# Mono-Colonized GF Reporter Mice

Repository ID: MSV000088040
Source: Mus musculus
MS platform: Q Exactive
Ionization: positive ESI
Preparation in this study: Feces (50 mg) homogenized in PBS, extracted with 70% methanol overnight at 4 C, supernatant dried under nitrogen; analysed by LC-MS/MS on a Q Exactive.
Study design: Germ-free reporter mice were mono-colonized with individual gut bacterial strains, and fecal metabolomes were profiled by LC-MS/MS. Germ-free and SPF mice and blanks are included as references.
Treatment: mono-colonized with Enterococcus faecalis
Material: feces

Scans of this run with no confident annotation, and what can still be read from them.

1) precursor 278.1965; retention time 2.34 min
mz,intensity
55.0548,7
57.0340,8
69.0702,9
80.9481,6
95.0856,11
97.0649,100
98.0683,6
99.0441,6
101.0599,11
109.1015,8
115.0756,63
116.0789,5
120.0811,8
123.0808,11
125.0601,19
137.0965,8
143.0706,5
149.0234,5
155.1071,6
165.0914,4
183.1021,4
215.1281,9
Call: Fragment formulas: 125.0601 C7H9O2+, 115.0756 C6H11O2+, 97.0649 C6H9O+. Ion C13H28NO5+, likely [M+NH4]+ of C13H24O5; structure open. (p = 0.81)

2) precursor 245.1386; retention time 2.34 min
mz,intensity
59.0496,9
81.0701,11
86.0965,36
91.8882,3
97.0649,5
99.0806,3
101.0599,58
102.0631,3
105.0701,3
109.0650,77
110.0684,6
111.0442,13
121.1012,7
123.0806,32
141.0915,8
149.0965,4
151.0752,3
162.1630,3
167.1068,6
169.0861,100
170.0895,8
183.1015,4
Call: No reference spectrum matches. No formula scored well. Small ions: 141.0915 C8H13O2+, 123.0806 C8H11O+, 111.0442 C6H7O2+, 109.0650 C7H9O+, 101.0599 C5H9O2+, 86.0965 C5H12N+, 81.0701 C6H9+, 59.0496 C3H7O+. Possible markers: 86.0965 (leucine or isoleucine immonium).

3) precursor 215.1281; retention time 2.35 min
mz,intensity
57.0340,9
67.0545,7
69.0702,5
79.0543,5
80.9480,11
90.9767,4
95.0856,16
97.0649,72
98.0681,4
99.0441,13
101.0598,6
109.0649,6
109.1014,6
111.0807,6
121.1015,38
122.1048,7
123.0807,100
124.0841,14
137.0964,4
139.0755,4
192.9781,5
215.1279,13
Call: Fragment formulas: 123.0807 C8H11O+, 121.1015 C9H13+, 97.0649 C6H9O+. Ion C11H19O4+, likely [M+H]+ of C11H18O4; structure open. (p = 0.88)

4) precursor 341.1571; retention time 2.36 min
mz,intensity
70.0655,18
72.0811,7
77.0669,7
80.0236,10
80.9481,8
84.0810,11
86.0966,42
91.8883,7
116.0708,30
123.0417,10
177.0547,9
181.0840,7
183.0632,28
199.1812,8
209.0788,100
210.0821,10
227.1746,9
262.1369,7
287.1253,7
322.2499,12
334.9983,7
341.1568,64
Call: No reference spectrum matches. No formula scored well. Small ions: 116.0708 C5H10NO2+, 86.0966 C5H12N+, 84.0810 C5H10N+, 72.0811 C4H10N+, 70.0655 C4H8N+. Possible markers: 86.0966 (leucine or isoleucine immonium), 70.0655 (proline immonium).

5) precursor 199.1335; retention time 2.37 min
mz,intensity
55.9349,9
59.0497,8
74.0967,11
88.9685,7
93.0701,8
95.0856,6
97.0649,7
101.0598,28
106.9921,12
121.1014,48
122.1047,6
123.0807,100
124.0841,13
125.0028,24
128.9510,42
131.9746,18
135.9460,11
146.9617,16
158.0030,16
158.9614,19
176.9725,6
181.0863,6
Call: Peaks explained: 123.0807 C8H11O+, 121.1014 C9H13+, 101.0598 C5H9O2+, 59.0497 C3H7O+. Ion C11H19O3+, likely [M+H]+ of C11H18O3; structure open. Much of the strong signal is not assigned to this ion.

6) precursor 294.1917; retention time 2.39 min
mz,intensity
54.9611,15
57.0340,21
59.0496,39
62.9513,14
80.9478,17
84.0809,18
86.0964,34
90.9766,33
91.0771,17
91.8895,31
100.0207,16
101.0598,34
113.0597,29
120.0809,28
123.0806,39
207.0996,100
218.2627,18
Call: Ion formula probably C13H28NO6+. This scan alone may not settle the call. Much of the strong signal is not assigned to this ion.

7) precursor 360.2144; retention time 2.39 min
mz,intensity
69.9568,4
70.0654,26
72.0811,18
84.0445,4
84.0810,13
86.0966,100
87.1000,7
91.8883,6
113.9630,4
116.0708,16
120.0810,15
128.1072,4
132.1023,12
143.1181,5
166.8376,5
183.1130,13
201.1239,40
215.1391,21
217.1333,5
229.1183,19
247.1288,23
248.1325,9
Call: Fragments: 247.1288 C10H19N2O5+, 229.1183 C10H17N2O4+, 215.1391 C10H19N2O3+, 201.1239 C9H17N2O3+, 86.0966 C5H12N+, 70.0654 C4H8N+. Tentatively Leu-Asp-Ile, CCC(C)C(NC(=O)C(CC(=O)O)NC(=O)C(N)CC(C)C)C(=O)O or a related isomer (C16H29N3O6, [M+H]+). (p = 0.51).
Candidates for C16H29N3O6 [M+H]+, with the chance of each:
Ile-Asp-Ile, CCC(C)C(N)C(=O)NC(CC(=O)O)C(=O)NC(C(=O)O)C(C)CC: 0.11
Leu-Asp-Leu, CC(C)CC(N)C(=O)NC(CC(=O)O)C(=O)NC(CC(C)C)C(=O)O: 0.08
Leu-Asp-Ile, CCC(C)C(NC(=O)C(CC(=O)O)NC(=O)C(N)CC(C)C)C(=O)O: 0.07
Ile-Asp-Leu, CCC(C)C(N)C(=O)NC(CC(=O)O)C(=O)NC(CC(C)C)C(=O)O: 0.06
other: 0.68

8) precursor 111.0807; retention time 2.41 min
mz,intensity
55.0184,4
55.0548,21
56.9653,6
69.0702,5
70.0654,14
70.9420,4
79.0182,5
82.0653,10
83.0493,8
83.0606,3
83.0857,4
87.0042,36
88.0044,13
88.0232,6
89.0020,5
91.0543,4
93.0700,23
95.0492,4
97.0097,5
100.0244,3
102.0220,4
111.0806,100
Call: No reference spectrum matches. No formula scored well. Losses from the precursor: H2O to 93.0700, CO to 83.0857, C2H4 to 83.0493, C2H2O to 69.0702. Small ions: 95.0492 C6H7O+, 93.0700 C7H9+, 83.0857 C6H11+, 83.0493 C5H7O+, 82.0653 C5H8N+, 70.0654 C4H8N+, 69.0702 C5H9+, 55.0548 C4H7+. Possible markers: 70.0654 (proline immonium).

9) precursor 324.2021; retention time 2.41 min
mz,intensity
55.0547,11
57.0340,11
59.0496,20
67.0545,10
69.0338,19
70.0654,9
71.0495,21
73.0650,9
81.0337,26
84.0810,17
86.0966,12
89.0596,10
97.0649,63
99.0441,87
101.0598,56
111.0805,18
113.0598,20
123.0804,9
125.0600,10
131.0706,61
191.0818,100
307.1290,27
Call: Ion C14H30NO7+, likely [M+NH4]+ of C14H26O7; structure open. (p = 0.80)

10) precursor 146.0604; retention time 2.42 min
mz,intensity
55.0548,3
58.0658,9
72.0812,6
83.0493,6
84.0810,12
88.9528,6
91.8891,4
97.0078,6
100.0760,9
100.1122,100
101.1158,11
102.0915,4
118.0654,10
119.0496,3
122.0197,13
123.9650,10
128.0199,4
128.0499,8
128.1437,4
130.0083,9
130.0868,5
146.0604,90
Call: Composition C9H8NO+; not identified further. This scan alone may not settle the call. Much of the strong signal is not assigned to this ion.

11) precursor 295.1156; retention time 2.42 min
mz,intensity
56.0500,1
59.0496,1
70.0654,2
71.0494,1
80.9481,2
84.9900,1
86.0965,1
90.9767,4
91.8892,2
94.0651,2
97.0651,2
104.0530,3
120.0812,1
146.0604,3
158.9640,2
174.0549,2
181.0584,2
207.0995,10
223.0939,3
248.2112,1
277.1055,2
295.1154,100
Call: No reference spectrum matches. No formula scored well. Losses from the precursor: H2O to 277.1055. Small ions: 120.0812 C8H10N+, 97.0651 C6H9O+, 94.0651 C6H8N+, 86.0965 C5H12N+, 71.0494 C4H7O+, 70.0654 C4H8N+, 59.0496 C3H7O+, 56.0500 C3H6N+. Possible markers: 70.0654 (proline immonium).

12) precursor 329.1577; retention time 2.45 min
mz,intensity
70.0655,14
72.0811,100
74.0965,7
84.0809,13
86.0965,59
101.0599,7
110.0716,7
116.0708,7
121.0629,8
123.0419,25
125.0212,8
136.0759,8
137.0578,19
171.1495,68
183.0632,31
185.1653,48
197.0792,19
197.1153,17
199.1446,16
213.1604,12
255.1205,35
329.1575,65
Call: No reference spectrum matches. Ranked ion formulas (unconfirmed): C12H21N6O5+ (100% of fragment height). Losses from the precursor: C5H8O4 to 197.1153. Small ions: 171.1495 C9H19N2O+, 136.0759 C8H10NO+, 116.0708 C5H10NO2+, 86.0965 C5H12N+, 84.0809 C5H10N+, 74.0965 C4H12N+, 72.0811 C4H10N+, 70.0655 C4H8N+. Possible markers: 86.0965 (leucine or isoleucine immonium).

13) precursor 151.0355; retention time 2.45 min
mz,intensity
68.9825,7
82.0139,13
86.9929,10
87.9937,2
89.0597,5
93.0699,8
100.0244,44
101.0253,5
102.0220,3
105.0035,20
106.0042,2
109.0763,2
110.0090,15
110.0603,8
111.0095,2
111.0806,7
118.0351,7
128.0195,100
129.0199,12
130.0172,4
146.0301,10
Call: Probably not a sample metabolite as such: magnesium adduct ion, MgC5H7N2O2+. (p = 0.79)

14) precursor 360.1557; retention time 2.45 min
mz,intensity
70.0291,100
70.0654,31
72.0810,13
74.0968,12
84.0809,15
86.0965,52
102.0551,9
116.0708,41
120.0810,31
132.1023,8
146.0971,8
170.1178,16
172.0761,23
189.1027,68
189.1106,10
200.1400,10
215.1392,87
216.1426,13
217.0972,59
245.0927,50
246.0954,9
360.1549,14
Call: Ion formula probably C18H22N3O5+. This ion alone may not settle the call. (p = 0.82)

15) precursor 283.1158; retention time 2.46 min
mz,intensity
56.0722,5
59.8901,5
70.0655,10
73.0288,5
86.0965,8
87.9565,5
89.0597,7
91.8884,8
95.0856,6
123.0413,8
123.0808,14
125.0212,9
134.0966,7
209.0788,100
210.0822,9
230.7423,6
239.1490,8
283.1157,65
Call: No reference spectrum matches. No formula scored well. Small ions: 134.0966 C9H12N+, 123.0808 C8H11O+, 95.0856 C7H11+, 89.0597 C4H9O2+, 86.0965 C5H12N+, 73.0288 C3H5O2+, 70.0655 C4H8N+.

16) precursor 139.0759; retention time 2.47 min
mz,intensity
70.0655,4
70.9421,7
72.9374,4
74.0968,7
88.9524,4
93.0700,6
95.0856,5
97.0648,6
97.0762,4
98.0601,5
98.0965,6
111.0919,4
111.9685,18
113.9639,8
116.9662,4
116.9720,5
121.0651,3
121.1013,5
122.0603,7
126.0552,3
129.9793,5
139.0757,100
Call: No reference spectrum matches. No formula scored well. Losses from the precursor: H2O to 121.0651, C2H2O to 97.0648, CO2 to 95.0856, CH2O2 to 93.0700. Small ions: 121.0651 C8H9O+, 98.0601 C5H8NO+, 97.0762 C5H9N2+, 97.0648 C6H9O+, 95.0856 C7H11+, 93.0700 C7H9+, 74.0968 C4H12N+, 70.0655 C4H8N+. Possible markers: 70.0655 (proline immonium).

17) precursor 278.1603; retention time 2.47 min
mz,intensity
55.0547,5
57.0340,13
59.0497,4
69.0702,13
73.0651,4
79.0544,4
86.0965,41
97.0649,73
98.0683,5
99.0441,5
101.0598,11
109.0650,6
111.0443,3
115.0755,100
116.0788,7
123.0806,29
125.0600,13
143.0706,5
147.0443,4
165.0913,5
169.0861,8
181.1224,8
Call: Composition C12H24NO6+; not identified further. This scan alone may not settle the call. (p = 0.93)

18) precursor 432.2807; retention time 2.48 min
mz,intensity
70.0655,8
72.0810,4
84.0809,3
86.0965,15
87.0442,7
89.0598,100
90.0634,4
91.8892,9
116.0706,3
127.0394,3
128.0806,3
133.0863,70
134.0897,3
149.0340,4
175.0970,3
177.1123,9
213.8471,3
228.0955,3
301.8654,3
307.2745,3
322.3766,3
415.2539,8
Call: Main product ions: 133.0863 C6H13O3+, 89.0598 C4H9O2+. [M+NH4]+ of C18H38O10, probably Nonaethylene glycol, OCCOCCOCCOCCOCCOCCOCCOCCOCCO. Likely class: Organooxygen compounds. (p = 0.84).
Candidates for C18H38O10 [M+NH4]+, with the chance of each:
Nonaethylene glycol, OCCOCCOCCOCCOCCOCCOCCOCCOCCO: 0.84
other: 0.16

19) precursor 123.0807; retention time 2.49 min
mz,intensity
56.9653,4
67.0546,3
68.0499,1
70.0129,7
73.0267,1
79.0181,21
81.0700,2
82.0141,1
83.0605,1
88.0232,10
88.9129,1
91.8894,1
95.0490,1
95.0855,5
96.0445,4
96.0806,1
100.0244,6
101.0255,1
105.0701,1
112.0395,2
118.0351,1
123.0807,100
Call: Peaks explained: 95.0855 C7H11+, 79.0181 C5H3O+, 67.0546 C5H7+. Ion C8H11O+, likely [M+H]+ of C8H10O; structure open.

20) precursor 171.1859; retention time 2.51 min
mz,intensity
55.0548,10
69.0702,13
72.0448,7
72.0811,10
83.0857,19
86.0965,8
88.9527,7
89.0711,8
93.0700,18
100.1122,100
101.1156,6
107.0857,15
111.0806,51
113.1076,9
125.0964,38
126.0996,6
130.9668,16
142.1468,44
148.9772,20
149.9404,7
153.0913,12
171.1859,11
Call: Fragment formulas: 100.1122 C6H14N+, 93.0700 C7H9+, 83.0857 C6H11+, 72.0811 C4H10N+, 69.0702 C5H9+, 55.0548 C4H7+. Ion C10H23N2+, likely [M+H]+ of C10H22N2; structure open. (p = 0.84)

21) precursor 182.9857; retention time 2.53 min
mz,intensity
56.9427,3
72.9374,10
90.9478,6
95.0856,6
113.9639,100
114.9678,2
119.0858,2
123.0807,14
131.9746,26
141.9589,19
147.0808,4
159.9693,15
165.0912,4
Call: Reads as inorganic or metal-containing ion. (p = 0.80)

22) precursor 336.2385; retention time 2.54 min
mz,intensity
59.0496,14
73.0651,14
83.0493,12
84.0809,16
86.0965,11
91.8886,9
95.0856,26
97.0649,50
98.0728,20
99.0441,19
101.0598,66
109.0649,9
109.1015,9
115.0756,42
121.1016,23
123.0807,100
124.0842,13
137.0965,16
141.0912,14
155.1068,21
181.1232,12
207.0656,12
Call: Assigned ions: 123.0807 C8H11O+, 121.1016 C9H13+, 115.0756 C6H11O2+, 101.0598 C5H9O2+, 97.0649 C6H9O+, 95.0856 C7H11+. Ion C16H34NO6+, likely [M+NH4]+ of C16H30O6; structure open. (p = 0.84)
